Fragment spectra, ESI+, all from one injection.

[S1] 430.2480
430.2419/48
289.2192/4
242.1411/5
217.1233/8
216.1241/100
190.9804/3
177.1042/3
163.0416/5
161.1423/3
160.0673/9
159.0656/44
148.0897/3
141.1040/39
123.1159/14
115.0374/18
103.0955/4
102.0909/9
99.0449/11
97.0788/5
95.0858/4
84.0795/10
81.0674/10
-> Peaks explained: 216.1241 C10H18NO4+, 159.0656 C7H11O4+, 115.0374 C5H7O3+. [M+H]+ of C21H35NO8, probably COC(=O)CCC(=O)OCCN1C(C)(C)CC(OC(=O)CCC(=O)OC)CC1(C)C. Retention time: 2.2 min.
Chance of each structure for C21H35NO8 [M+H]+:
COC(=O)CCC(=O)OCCN1C(C)(C)CC(OC(=O)CCC(=O)OC)CC1(C)C: 0.75
something else: 0.25

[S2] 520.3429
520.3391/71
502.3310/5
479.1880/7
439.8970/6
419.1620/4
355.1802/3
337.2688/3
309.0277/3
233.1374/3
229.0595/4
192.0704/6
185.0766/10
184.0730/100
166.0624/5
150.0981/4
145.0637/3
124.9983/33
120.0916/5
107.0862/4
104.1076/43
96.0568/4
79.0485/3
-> Assigned ions: 184.0730 C5H15NO4P+, 124.9983 C2H6O4P+, 104.1076 C5H14NO+. C26H51NO7P+; most likely C26H50NO7P as [M+H]+. No structure assigned. Retention time: 3.7 min.

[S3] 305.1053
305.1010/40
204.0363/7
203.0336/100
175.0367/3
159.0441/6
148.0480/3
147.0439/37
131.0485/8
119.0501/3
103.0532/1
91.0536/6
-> Assigned ions: 203.0336 C11H7O4+, 147.0439 C9H7O2+, 131.0485 C9H7O+. [M+H]+ of C16H16O6, probably Oxypeucedanin, CC(C)(O)C(O)COc1c2ccoc2cc2oc(=O)ccc12. Class: Coumarins and derivatives. Retention time: 2.6 min.
Chance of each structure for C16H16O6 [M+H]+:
Oxypeucedanin, CC(C)(O)C(O)COc1c2ccoc2cc2oc(=O)ccc12: 0.81
something else: 0.19

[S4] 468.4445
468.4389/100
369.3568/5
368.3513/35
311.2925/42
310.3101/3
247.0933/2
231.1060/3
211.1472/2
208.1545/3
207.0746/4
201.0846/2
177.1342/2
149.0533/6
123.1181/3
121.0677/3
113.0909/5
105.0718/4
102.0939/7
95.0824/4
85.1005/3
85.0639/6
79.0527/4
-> Main product ions: 368.3513 C23H46NO2+, 311.2925 C20H39O2+, 85.0639 C5H9O+, 79.0527 C6H7+. Tentatively CCCCCCCCCCCCCCCCCC(=O)OCCN1C(C)(C)CC(O)CC1(C)C or a related isomer (C29H57NO3, [M+H]+). Retention time: 4.4 min.
Chance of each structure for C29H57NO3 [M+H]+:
CCCCCCCCCCCCCCCCCC(=O)OCCN1C(C)(C)CC(O)CC1(C)C: 0.67
something else: 0.33

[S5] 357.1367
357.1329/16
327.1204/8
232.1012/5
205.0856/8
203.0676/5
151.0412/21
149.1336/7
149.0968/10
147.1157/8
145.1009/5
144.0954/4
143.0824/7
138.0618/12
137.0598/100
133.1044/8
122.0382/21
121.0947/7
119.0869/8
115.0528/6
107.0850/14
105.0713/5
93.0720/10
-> Ion formula probably C20H21O6+. Retention time: 2.5 min.

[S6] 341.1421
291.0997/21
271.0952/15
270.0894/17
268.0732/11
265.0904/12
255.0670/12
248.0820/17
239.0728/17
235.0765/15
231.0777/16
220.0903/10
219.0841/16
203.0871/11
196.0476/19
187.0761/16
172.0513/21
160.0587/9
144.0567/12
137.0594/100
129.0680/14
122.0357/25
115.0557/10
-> Ion formula probably C20H21O5+. This scan alone may not settle the call. Retention time: 2.8 min.

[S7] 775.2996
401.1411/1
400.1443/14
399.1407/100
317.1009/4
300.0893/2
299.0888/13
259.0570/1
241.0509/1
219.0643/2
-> Ion formula probably C40H48NaO14+. This scan alone may not settle the call. Retention time: 2.8 min.

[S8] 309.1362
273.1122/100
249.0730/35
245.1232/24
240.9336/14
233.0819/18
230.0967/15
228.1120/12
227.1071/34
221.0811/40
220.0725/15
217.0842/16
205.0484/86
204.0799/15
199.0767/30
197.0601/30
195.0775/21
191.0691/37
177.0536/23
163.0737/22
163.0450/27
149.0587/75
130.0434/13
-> [M+H]+ of C16H20O6, probably 3-(2,4-dihydroxypentyl)-6,8-dimethoxyisochromen-1-one, COc1cc(OC)c2c(=O)oc(CC(O)CC(C)O)cc2c1. Retention time: 2.5 min.
Chance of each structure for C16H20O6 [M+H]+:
3-(2,4-dihydroxypentyl)-6,8-dimethoxyisochromen-1-one, COc1cc(OC)c2c(=O)oc(CC(O)CC(C)O)cc2c1: 0.80
something else: 0.20

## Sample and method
MS platform: Maxis II HD Bruker q-TOF
This injection: material: 2-(aminomethyl)-3-(1-hydroxypropyl)phenol; run type: standard
Project: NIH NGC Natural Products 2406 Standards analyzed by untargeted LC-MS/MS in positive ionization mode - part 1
